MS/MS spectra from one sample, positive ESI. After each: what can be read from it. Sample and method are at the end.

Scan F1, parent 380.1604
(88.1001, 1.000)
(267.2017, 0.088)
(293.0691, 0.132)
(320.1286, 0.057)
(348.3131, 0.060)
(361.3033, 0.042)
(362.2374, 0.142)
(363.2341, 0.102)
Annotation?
Ranked ion formulas (unconfirmed): C21H22N3O4+, score 0.12. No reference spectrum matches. It comes off at 2.4 min.

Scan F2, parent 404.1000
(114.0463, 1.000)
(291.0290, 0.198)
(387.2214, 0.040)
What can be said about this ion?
Formula: undetermined. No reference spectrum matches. It comes off at 2.4 min.

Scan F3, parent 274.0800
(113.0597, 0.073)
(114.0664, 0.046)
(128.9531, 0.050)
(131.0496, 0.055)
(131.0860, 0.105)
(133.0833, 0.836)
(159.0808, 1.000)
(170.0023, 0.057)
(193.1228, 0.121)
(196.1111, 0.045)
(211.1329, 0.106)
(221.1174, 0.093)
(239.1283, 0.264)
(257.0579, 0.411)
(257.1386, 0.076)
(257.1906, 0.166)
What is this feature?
By mass alone: 113.0597 C6H9O2+. Formula: undetermined. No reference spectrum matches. It comes off at 3.0 min.

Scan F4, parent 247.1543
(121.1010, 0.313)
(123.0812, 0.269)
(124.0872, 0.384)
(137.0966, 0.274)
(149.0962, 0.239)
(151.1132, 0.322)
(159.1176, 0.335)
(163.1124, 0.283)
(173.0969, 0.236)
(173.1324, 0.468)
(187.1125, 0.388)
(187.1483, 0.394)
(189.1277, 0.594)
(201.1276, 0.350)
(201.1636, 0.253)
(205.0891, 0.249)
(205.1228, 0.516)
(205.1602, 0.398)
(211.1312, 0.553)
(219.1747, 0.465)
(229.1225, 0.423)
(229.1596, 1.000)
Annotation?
Tentative composition C12H23O5+. The call may need more than this one scan. It comes off at 3.1 min.

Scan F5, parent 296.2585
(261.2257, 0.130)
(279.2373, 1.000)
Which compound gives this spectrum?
Composition C18H34NO2+; not identified further. This scan alone may not settle the call. Much of the strong signal is not assigned to this ion. It comes off at 5.7 min.

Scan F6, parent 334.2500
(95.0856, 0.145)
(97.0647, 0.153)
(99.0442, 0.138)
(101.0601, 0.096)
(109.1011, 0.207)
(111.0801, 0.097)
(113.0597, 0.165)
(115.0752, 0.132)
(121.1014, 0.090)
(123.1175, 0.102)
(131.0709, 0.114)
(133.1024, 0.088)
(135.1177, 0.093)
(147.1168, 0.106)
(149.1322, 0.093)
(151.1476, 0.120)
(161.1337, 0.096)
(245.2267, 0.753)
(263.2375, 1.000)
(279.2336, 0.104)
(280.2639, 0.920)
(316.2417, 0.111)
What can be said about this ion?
By mass alone: 149.1322 C11H17+, 147.1168 C11H15+, 131.0709 C6H11O3+, 123.1175 C9H15+, 121.1014 C9H13+, 115.0752 C6H11O2+, 113.0597 C6H9O2+, 109.1011 C8H13+, 101.0601 C5H9O2+, 99.0442 C5H7O2+, 97.0647 C6H9O+, 95.0856 C7H11+. Formula: undetermined. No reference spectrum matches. It comes off at 6.5 min.

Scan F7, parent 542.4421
(215.1284, 0.920) <C11H19O4+>
(283.2638, 1.000) <C18H35O2+>
(542.4424, 0.589) <C31H60NO6+ precursor>
Annotation?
Tentative composition C31H60NO6+. Confidence 0.67. It comes off at 7.5 min.
Chance of each structure for C31H60NO6 [M]+: CCCCCCCCCCCCCCCC(=O)OCC[N+](C)(C)CCOC(=O)CCCCCCCC(=O)O (in silico), p=0.15; none of these, p=0.85

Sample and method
Species: Homo sapiens
MS platform: LTQ Velos ETD
Preparation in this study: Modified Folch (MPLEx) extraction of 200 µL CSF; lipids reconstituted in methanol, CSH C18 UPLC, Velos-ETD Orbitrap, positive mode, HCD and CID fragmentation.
Material: cerebrospinal fluid
Method: lipidomics LC-MS/MS positive mode
Clinical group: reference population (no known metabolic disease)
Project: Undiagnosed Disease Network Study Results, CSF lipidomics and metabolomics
